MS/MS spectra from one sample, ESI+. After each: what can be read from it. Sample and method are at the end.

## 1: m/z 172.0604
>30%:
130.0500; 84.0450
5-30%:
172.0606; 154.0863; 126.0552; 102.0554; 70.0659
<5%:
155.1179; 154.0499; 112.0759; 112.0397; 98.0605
[M+H-H2O]+ of C7H11NO5; best candidate, uncertain: N-acetyl-dl-glutamic acid, CC(=O)NC(CCC(=O)O)C(=O)O. Class: Carboxylic acids and derivatives. Retention time: 2.5 min.
Assigned peaks: 70.0659 C4H8N+ | 84.0450 C4H6NO+ (loss of C3H4O3) | 98.0605 C5H8NO+ (loss of C2H2O3) | 102.0554 C4H8NO2+ (loss of C3H2O2) | 112.0397 C5H6NO2+ (loss of C2H4O2) | 126.0552 C6H8NO2+ (loss of CH2O2) | 130.0500 C5H8NO3+ (loss of C2H2O) | 154.0499 C7H8NO3+ (loss of H2O) | 172.0606 C7H10NO4+ precursor
Chance of each structure for C7H11NO5 [M+H-H2O]+: N-acetyl-dl-glutamic acid, CC(=O)NC(CCC(=O)O)C(=O)O (0.56) | other (0.44)

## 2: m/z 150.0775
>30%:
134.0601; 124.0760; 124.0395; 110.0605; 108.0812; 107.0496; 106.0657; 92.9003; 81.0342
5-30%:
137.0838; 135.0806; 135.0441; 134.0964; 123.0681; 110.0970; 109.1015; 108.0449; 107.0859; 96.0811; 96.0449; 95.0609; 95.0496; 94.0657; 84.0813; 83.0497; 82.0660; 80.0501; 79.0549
Best ion formula, uncertain: C6H8N5+. A better scan would help confirm this. Some main peaks are unassigned, so the spectrum may be mixed. Retention time: 2.5 min.

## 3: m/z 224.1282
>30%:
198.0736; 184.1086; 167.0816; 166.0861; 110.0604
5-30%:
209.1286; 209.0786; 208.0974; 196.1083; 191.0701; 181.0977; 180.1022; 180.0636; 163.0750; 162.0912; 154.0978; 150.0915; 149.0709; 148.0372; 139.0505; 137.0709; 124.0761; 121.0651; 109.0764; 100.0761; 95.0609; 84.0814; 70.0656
Best ion formula, uncertain: C12H18NO3+. Some main peaks are unassigned, so the spectrum may be mixed. Retention time: 2.6 min.

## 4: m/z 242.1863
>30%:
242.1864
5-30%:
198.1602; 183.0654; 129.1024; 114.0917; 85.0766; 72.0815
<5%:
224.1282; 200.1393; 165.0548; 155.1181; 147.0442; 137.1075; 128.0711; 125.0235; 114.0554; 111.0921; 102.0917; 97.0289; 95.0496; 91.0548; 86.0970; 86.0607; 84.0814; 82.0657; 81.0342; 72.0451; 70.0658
Fragments with one fitting formula: 155.1181 C8H15N2O+, 137.1075 C8H13N2+, 129.1024 C6H13N2O+, 114.0917 C6H12NO+, 114.0554 C5H8NO2+, 111.0921 C6H11N2+, 102.0917 C5H12NO+, 97.0289 C5H5O2+, 86.0607 C4H8NO+, 85.0766 C4H9N2+, 84.0814 C5H10N+, 82.0657 C5H8N+, 81.0342 C5H5O+, 72.0451 C3H6NO+, 70.0658 C4H8N+. Candidate ion formulas, none certain: C12H24N3O2+ (score 0.45, explains 80%). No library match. Retention time: 2.6 min.

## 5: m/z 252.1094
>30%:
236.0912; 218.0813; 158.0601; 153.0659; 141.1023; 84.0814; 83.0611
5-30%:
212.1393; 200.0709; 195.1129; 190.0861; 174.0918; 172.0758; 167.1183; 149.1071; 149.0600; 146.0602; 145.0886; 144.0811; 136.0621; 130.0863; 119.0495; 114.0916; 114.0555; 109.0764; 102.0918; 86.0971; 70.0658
Best ion formula, uncertain: C10H14N5O3+. The call may need more than this one scan. Retention time: 2.6 min.
Assigned peaks: 70.0658 C4H8N+ | 83.0611 C4H7N2+ | 84.0814 C5H10N+ | 109.0764 C6H9N2+ | 114.0555 C5H8NO2+ | 114.0916 C6H12NO+ | 130.0863 C6H12NO2+ | 136.0621 C5H6N5+ | 141.1023 C7H13N2O+ | 149.1071 C9H13N2+ | 153.0659 C7H9N2O2+ (loss of C3H5N3O) | 190.0861 C9H10N4O+• | 236.0912 C10H12N4O3+•
Chance of each structure for C10H13N5O3 [M+H]+: Deoxyadenosine, Nc1ncnc2c1ncn2C1CC(O)C(CO)O1 (0.12) | 5'-deoxyadenosine, CC1OC(n2cnc3c(N)ncnc32)C(O)C1O (0.06) | cordycepin, Nc1ncnc2c1ncn2C1OC(CO)CC1O (0.05) | other (0.77)

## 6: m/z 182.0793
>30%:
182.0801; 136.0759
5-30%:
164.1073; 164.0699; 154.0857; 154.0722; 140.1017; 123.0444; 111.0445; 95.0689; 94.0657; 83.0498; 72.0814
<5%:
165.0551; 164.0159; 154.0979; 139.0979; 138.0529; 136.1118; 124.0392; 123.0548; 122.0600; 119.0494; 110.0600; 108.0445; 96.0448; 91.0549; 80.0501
Best ion formula, uncertain: C7H13NNaO3+. The call may need more than this one scan. Retention time: 2.7 min.

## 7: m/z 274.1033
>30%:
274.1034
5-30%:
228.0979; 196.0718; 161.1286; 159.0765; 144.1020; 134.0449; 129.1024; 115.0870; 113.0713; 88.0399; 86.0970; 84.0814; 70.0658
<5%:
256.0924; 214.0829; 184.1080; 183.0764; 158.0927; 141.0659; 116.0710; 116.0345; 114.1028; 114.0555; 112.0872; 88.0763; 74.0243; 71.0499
C10H16N3O6+; most likely C10H15N3O6 as [M+H]+. No structure assigned. Retention time: 2.7 min.
Assigned peaks: 70.0658 C4H8N+ | 71.0499 C4H7O+ | 74.0243 C2H4NO2+ | 84.0814 C5H10N+ | 86.0970 C5H12N+ | 88.0399 C3H6NO2+ | 88.0763 C4H10NO+ | 112.0872 C5H10N3+ | 113.0713 C5H9N2O+ | 114.0555 C5H8NO2+ | 114.1028 C5H12N3+ | 115.0870 C5H11N2O+ | 116.0345 C4H6NO3+ | 116.0710 C5H10NO2+ | 129.1024 C6H13N2O+ | 134.0449 C4H8NO4+ | 141.0659 C6H9N2O2+ | 144.1020 C7H14NO2+ | 158.0927 C6H12N3O2+ | 159.0765 C6H11N2O3+ | 183.0764 C8H11N2O3+ (loss of C2H5NO3) | 184.1080 C8H14N3O2+ (loss of C2H2O4) | 196.0718 C8H10N3O3+ (loss of C2H6O3) | 214.0829 C8H12N3O4+ (loss of C2H4O2) | 228.0979 C9H14N3O4+ (loss of CH2O2) | 256.0924 C10H14N3O5+ (loss of H2O) | 274.1034 C10H16N3O6+ precursor

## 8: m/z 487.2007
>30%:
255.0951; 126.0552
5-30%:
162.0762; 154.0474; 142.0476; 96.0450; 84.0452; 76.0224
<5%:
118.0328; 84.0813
Best ion formula, uncertain: C18H32N4NaO10+. This ion alone may not settle the call. Retention time: 2.7 min.
Assigned peaks: 84.0452 C4H6NO+ | 84.0813 C5H10N+ | 96.0450 C5H6NO+ | 126.0552 C6H8NO2+ | 142.0476 C4H9NNaO3+ | 154.0474 C5H9NNaO3+ | 162.0762 C6H12NO4+ | 255.0951 C9H16N2NaO5+

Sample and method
Organism or sample type: Streptomyces pratensis
Mass spectrometer: Q Exactive
Medium: SY
Genotype: wild type
Extract: PBS
Title: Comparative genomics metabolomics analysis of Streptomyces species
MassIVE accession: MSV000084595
